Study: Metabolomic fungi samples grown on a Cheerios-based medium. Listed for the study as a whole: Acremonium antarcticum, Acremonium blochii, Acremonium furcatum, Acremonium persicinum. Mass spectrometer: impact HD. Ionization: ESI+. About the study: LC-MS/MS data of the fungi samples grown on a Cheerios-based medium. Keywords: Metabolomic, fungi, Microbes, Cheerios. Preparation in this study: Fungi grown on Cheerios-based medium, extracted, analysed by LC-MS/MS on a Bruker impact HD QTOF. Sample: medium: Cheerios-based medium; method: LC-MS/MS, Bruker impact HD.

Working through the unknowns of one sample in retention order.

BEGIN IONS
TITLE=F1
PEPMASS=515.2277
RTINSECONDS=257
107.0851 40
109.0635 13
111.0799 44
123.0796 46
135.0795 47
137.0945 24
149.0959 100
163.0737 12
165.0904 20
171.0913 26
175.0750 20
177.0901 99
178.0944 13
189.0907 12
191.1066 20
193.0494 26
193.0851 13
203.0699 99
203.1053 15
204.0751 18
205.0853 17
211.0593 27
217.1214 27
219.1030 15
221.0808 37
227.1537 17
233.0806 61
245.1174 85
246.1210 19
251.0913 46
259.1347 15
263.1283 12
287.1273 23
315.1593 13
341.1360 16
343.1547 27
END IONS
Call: Candidate ion formulas, none certain: C28H35O9+ (92% of fragment height). If C28H35O9+: assigned ions: 343.1547 C20H23O5+, 341.1360 C20H21O5+, 315.1593 C19H23O4+, 287.1273 C17H19O4+, 263.1283 C15H19O4+, 251.0913 C13H15O5+, 245.1174 C15H17O3+, 233.0806 C13H13O4+, 221.0808 C12H13O4+, 217.1214 C14H17O2+, 211.0593 C10H11O5+, 205.0853 C12H13O3+, 203.1053 C13H15O2+, 203.0699 C12H11O3+, 193.0851 C11H13O3+, 193.0494 C10H9O4+, 191.1066 C12H15O2+, 189.0907 C12H13O2+, 177.0901 C11H13O2+, 175.0750 C11H11O2+, 165.0904 C10H13O2+, 149.0959 C10H13O+, 135.0795 C9H11O+, 123.0796 C8H11O+, 111.0799 C7H11O+, 107.0851 C8H11+.

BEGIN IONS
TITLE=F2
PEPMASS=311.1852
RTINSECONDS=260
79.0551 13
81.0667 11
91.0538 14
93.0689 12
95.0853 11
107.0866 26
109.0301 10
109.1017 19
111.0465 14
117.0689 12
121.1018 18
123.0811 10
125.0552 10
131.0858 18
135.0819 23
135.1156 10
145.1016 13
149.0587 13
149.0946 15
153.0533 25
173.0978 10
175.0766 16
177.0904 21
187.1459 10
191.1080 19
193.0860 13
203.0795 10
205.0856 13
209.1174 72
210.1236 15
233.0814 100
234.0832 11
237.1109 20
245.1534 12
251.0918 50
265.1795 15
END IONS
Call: Ion formula probably C17H27O5+.

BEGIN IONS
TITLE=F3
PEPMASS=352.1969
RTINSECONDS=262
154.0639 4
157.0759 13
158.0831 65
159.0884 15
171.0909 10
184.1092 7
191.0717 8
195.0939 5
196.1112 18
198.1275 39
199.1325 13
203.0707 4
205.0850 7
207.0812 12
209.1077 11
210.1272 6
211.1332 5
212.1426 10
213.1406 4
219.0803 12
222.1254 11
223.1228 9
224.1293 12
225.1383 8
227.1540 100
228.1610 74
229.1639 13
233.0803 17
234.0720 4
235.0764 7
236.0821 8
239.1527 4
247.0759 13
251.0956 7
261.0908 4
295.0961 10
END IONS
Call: Small ions: 171.0909 C11H11N2+, 157.0759 C10H9N2+.

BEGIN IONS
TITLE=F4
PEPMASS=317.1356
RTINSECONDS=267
69.0336 2 C4H5O+
97.0661 2
105.0348 1
107.0849 1 C8H11+
119.0861 1 C9H11+
131.0706 2 C6H11O3+
149.0574 1 C7H10NaO2+
174.0688 2
177.0935 2
188.0822 3 C12H12O2+•
189.0908 5 C12H13O2+
204.1015 1
219.1099 4
223.0643 1
227.1082 2
231.0690 1
236.1799 2
237.0463 1
241.1174 2
249.0818 2
252.0682 2
253.1084 2
257.1137 3 C14H18NaO3+
259.0927 7 C13H16NaO4+
267.0978 11
268.0962 2
270.0797 1
271.1340 1
273.1466 9 C15H22NaO3+
274.1473 2
285.1084 19 C15H18NaO4+
286.1109 4
299.1289 4
302.1134 1
305.1133 2
317.1360 100 C16H22NaO5+ precursor
END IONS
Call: Ion formula probably C16H22NaO5+.

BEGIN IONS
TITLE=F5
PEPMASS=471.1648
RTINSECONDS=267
123.0796 5 C8H11O+
177.0904 3
181.0857 5 C10H13O3+
221.0799 5 C12H13O4+
237.1122 6 C13H17O4+
279.1217 14 C15H19O5+
407.1484 56 C24H23O6+
408.1525 13
425.1606 4 C24H25O7+
453.1543 100 C25H25O8+
454.1579 29
455.1610 5
471.1650 10 C25H27O9+ precursor
END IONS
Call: C25H27O9+; most likely C25H26O9 as [M+H]+. No structure assigned.

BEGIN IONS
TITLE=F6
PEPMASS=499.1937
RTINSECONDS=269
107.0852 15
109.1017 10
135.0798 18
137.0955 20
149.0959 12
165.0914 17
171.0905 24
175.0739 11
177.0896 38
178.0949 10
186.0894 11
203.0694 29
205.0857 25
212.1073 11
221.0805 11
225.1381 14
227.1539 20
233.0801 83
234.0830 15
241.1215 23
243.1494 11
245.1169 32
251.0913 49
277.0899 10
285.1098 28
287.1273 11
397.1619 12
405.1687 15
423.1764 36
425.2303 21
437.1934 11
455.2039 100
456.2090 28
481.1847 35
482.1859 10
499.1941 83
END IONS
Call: Mass differences fit CO2 to 455.2039. Small ions: 171.0905 C11H11N2+, 165.0914 C10H13O2+, 149.0959 C10H13O+, 109.1017 C8H13+, 107.0852 C8H11+.

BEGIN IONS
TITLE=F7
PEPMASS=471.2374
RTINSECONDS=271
99.0437 8 C5H7O2+
107.0850 9 C8H11+
135.0799 17 C9H11O+
137.0959 6 C9H13O+
149.0961 7 C10H13O+
151.0755 7 C9H11O2+
151.1113 8 C10H15O+
163.0755 12 C10H11O2+
177.0905 20 C11H13O2+
179.0715 5
181.0855 38 C10H13O3+
182.0895 5
191.1147 8
193.0858 9 C11H13O3+
193.1223 7 C12H17O2+
203.0703 15 C12H11O3+
204.1032 5
207.0642 18 C11H11O4+
211.0960 10 C11H15O4+
217.1211 7 C14H17O2+
219.1050 7
219.1371 13 C14H19O2+
221.0811 30 C12H13O4+
223.0961 18 C12H15O4+
227.1535 11
233.0804 22 C13H13O4+
237.1122 57 C13H17O4+
238.1159 10
245.1175 10 C15H17O3+
251.0919 13 C13H15O5+
273.0740 5 C15H13O5+
279.1226 100 C15H19O5+
280.1250 17
321.1338 10 C17H21O6+
407.1476 5
453.1547 12
END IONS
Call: Tentatively Stachybonoid D, CC(=O)OC1CC2(C)C(CCC(C)C23Cc2c(O)cc(CO)c(C=O)c2O3)C(C)(C)C1OC(C)=O or a related isomer (C27H36O8, [M+H-H2O]+). This scan alone may not settle the call.

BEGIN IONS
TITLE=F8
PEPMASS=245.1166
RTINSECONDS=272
69.0338 5 C4H5O+
79.0546 35 C6H7+
91.0537 29 C7H7+
93.0692 7 C7H9+
105.0692 35 C8H9+
107.0502 5
107.0845 100 C8H11+
109.0634 6
111.0426 5
115.0527 10
116.0634 6
117.0698 12 C9H9+
119.0596 12
119.0847 8 C9H11+
123.0071 5
128.0625 6
129.0697 15 C10H9+
133.0642 8 C9H9O+
135.0804 27 C9H11O+
143.0854 6 C11H11+
145.0627 5
147.0800 12 C10H11O+
149.0239 12 C8H5O3+
149.0957 9 C10H13O+
157.0653 8 C11H9O+
160.0504 8
161.0610 9
174.0315 10 C10H6O3+•
175.0391 11 C10H7O3+
175.0753 12 C11H11O2+
177.0911 5 C11H13O2+
189.0894 5 C12H13O2+
203.0705 51 C12H11O3+
204.0750 8
221.0818 12
245.1158 6 C15H17O3+ precursor
END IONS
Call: C15H17O3+; most likely C15H16O3 as [M+H]+. No structure assigned.

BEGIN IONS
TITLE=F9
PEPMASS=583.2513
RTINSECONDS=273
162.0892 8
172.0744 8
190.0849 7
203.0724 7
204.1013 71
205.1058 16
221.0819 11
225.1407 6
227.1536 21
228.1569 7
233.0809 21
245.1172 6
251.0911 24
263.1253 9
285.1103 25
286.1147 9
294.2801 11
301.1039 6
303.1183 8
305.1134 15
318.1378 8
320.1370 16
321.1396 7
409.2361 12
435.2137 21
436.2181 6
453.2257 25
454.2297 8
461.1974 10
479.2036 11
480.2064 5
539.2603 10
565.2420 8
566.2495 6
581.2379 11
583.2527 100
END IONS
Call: Mass differences fit H2O to 565.2420, CO2 to 539.2603.

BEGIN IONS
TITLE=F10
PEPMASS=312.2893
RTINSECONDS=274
69.0696 18 C5H9+
79.0543 24 C6H7+
81.0695 25 C6H9+
82.0659 10
83.0857 26 C6H11+
86.0600 16 C4H8NO+
91.0543 16 C7H7+
93.0691 23 C7H9+
94.0645 11 C6H8N+
95.0850 44 C7H11+
97.0648 7 C6H9O+
97.1008 18 C7H13+
100.0760 7 C5H10NO+
105.0698 20 C8H9+
107.0842 17
108.0817 10
109.1003 28 C8H13+
112.0751 7 C6H10NO+
119.0852 22 C9H11+
121.1003 16 C9H13+
123.0799 8 C8H11O+
123.1179 6
125.0590 6 C7H9O2+
133.1004 19 C10H13+
135.1172 14 C10H15+
147.1154 16 C11H15+
161.1324 7 C12H17+
233.0808 13
251.0908 6
259.2408 7 C19H31+
264.2689 42 C18H34N+
265.1781 8
265.2734 7
276.2703 13
294.2795 100 C19H36NO+
295.2841 15
END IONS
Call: Tentatively the lipid SPB 19:2;O2 (C19H37NO2, [M+H]+).

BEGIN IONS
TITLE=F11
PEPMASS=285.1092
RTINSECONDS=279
69.0328 13 C4H5O+
95.0867 19
99.0790 10
107.0843 10 C8H11+
109.1014 35 C8H13+
110.1039 15
111.0065 12 C5H3O3+
123.0802 17 C8H11O+
131.0848 12 C10H11+
133.1002 18 C10H13+
137.0600 10 C8H9O2+
137.0954 30 C9H13O+
141.0537 9 C7H9O3+
143.0340 15 C6H7O4+
143.0824 12
155.0328 94 C7H7O4+
161.0983 12
163.0385 20 C9H7O3+
167.0404 10
167.0683 17 C7H12NaO3+
173.0453 18
179.0690 16 C10H11O3+
179.1059 14 C11H15O2+
185.0813 20 C9H13O4+
187.0736 25 C10H12NaO2+
195.1095 10
197.0913 11
200.0697 12
205.0875 49
223.0952 34 C12H15O4+
224.1013 12
230.1158 30
231.1138 10
247.1317 14
265.1429 27
285.1086 100 C15H18NaO4+ precursor
END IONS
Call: Ion formula probably C15H18NaO4+.

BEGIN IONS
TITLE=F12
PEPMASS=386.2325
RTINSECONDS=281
91.0548 21 C7H7+
105.0691 24 C8H9+
107.0854 79 C8H11+
109.0986 19
123.0448 20
129.0685 26
131.0842 39
135.0792 46 C9H11O+
145.0652 15 C10H9O+
145.1003 44 C11H13+
149.0960 45 C10H13O+
157.0995 17
158.0807 33 C7H12NO3+
169.1002 21 C13H13+
172.0756 19 C11H10NO+
175.0737 19
177.0909 60 C11H13O2+
193.0860 38 C11H13O3+
195.1017 81 C11H15O3+
199.1102 21 C14H15O+
200.0712 15 C12H10NO2+
203.0699 100 C12H11O3+
203.1047 26
212.1460 21
217.1223 92 C14H17O2+
218.1288 20 C14H18O2+•
233.0825 46
242.1167 45 C15H16NO2+
243.1020 33 C15H15O3+
245.1179 48 C15H17O3+
260.1273 54 C15H18NO3+
270.1135 21
285.1142 26
313.0946 16
342.0987 23
367.1547 25
END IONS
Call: Ion formula probably C23H32NO4+.

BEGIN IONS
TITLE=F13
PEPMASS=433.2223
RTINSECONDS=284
83.0494 16 C5H7O+
107.0850 46 C8H11+
109.0646 12 C7H9O+
119.0852 9 C9H11+
121.0637 13 C8H9O+
123.0804 9 C8H11O+
133.1003 23 C10H13+
135.0798 40 C9H11O+
147.1166 19 C11H15+
149.0953 53 C10H13O+
151.1114 58 C10H15O+
153.0907 11 C9H13O2+
163.0741 13 C10H11O2+
165.1274 18 C11H17O+
175.0751 11 C11H11O2+
175.1112 50 C12H15O+
176.1150 8
177.0909 70 C11H13O2+
177.1274 10 C12H17O+
178.0941 9
179.1066 55 C11H15O2+
180.1098 8
193.1218 47 C12H17O2+
203.0701 100 C12H11O3+
203.1066 16 C13H15O2+
204.0731 12
205.1216 8 C13H17O2+
217.1233 19
218.1285 11 C14H18O2+•
219.1371 17 C14H19O2+
221.0803 22 C12H13O4+
221.1173 15 C13H17O3+
245.1173 59 C15H17O3+
246.1217 12
369.2076 11
397.2010 9 C24H29O5+
END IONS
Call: Ion formula probably C24H33O7+.
Candidates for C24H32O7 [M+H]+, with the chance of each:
  CC(C(=O)O)c1ccc(OC2OC3OC4(C)CCC5C(C)CCC(C2C)C35OO4)cc1: 0.10
  CC1CCC2C(C)C(Oc3ccc(CCC(=O)O)cc3)OC3OC4(C)CCC1C32OO4: 0.07
  not listed: 0.83

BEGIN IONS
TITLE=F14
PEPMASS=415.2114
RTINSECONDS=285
83.0478 6
107.0857 14 C8H11+
109.0647 7 C7H9O+
119.0880 6
121.1013 5 C9H13+
123.0786 7
131.0854 7 C10H11+
135.0799 13 C9H11O+
137.0967 8 C9H13O+
145.0994 10
149.0936 6
151.0383 7 C8H7O3+
151.1136 6
157.0963 7
159.0825 5
159.1161 11 C12H15+
165.0903 5 C10H13O2+
171.0895 5
175.1110 7 C12H15O+
177.0908 13 C11H13O2+
179.1059 15 C11H15O2+
179.1415 7
190.0861 9
191.0695 6 C11H11O3+
201.1639 7 C15H21+
203.0684 22
203.1053 6 C13H15O2+
207.1003 11 C12H15O3+
217.0839 6
219.1401 7
221.0796 12 C12H13O4+
233.0802 100 C13H13O4+
234.0855 8
245.1158 14 C15H17O3+
251.0909 69 C13H15O5+
271.1696 16 C18H23O2+
END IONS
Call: Ion formula probably C24H31O6+.

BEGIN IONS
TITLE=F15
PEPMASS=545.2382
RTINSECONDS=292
135.0802 3
149.0948 4 C10H13O+
177.0902 9 C11H13O2+
203.0708 5 C12H11O3+
205.0856 10 C12H13O3+
219.1014 4
223.0957 5 C12H15O4+
231.1021 4 C14H15O3+
233.0807 100 C13H13O4+
234.0840 16
245.1173 6 C15H17O3+
247.0960 5 C14H15O4+
251.0916 93 C13H15O5+
252.0950 13
257.0804 11 C15H13O4+
259.0963 5 C15H15O4+
275.0919 5 C15H15O5+
315.0679 4
410.1984 4
422.1957 4
459.1809 28 C28H27O6+
460.1830 7
477.1919 14 C28H29O7+
478.1962 5
END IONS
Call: C29H37O10+; most likely C29H36O10 as [M+H]+. No structure assigned.

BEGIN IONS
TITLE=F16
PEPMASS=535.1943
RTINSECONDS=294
233.0810 95 C13H13O4+
234.0850 13
251.0913 71 C13H15O5+
252.0955 14
255.0633 16
273.0739 64
274.0765 9
285.1102 100
286.1132 14
END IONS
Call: Ion formula probably C28H32NaO9+. Another ion of the same compound would help confirm this.
